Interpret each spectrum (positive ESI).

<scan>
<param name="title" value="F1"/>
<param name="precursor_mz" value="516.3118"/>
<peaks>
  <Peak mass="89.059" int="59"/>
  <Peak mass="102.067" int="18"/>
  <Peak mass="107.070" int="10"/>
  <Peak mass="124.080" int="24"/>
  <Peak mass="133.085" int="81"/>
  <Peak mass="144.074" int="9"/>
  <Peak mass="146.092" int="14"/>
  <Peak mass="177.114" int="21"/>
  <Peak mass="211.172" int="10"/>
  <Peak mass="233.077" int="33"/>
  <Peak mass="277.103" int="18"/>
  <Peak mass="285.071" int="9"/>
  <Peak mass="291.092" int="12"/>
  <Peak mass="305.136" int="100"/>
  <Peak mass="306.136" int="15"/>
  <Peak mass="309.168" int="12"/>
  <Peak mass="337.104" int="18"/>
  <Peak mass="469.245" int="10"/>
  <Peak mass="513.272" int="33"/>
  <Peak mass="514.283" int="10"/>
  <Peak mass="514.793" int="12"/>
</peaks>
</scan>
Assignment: Ion formula probably C26H46NO9+. A better scan would help confirm this. Retention 3.9 min.

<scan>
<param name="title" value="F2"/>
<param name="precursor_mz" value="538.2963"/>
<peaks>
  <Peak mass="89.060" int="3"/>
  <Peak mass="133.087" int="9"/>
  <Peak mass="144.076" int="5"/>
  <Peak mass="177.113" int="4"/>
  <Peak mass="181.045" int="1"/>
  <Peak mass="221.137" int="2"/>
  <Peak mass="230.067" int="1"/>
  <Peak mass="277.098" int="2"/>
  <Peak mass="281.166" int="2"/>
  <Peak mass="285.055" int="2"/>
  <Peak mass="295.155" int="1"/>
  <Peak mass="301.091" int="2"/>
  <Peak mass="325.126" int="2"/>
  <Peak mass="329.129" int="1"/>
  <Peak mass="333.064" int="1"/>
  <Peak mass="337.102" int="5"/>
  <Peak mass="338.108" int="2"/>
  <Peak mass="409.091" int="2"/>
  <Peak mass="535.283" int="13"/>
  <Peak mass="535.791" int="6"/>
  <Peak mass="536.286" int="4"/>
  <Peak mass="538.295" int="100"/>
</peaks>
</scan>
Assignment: Ion formula probably C26H45NNaO9+. Another ion of the same compound would help confirm this. Retention 3.9 min.

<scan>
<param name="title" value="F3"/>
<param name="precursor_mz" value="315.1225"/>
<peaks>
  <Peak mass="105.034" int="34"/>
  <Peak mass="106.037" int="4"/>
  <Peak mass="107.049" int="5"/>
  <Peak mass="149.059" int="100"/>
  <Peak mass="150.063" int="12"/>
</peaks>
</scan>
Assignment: [M+H]+ of C18H18O5; best candidate, uncertain: Diethylene glycol dibenzoate, O=C(OCCOCCOC(=O)c1ccccc1)c1ccccc1. Retention 4.0 min.
Peak assignments: 105.034: C7H5O+; 107.049: C7H7O+; 149.059: C9H9O2+ (C9H10O3 lost)
Chance of each structure for C18H18O5 [M+H]+: Diethylene glycol dibenzoate, O=C(OCCOCCOC(=O)c1ccccc1)c1ccccc1, p=0.56; something else, p=0.44

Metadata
Species: Homo sapiens
Mass spectrometer: maXis
Preparation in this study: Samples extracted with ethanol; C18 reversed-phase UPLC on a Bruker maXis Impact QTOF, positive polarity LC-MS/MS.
Sample: method: C18 RP-UPLC maXis Impact positive mode; material: skin swab; clinical group: healthy late preterm infant
